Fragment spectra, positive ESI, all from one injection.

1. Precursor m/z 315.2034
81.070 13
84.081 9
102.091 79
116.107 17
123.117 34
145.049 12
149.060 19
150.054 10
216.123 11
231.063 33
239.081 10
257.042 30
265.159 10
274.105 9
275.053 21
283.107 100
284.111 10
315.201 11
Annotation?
Low-mass fragments fit 150.054 C8H8NO2+, 123.117 C9H15+, 116.107 C6H14NO+, 102.091 C5H12NO+, 84.081 C5H10N+, 81.070 C6H9+. RT 169 s.

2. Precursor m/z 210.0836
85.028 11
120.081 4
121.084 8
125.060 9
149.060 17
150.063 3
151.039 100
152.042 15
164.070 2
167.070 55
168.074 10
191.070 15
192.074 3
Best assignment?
Best ion formula, uncertain: C11H13O4+. The selected precursor is its M+1 isotope peak. RT 170 s.

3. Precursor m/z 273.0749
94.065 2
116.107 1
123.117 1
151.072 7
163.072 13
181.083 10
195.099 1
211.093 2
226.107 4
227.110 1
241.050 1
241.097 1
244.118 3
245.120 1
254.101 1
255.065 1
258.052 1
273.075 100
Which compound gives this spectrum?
Best ion formula, uncertain: C15H13O5+. A better scan would help confirm this. RT 172 s.

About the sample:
Organism: Alternaria
MS platform: Q Exactive
This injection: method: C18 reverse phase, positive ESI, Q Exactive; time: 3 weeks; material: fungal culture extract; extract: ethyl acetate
Data set: Chemical and Genetic Fungal Diversity
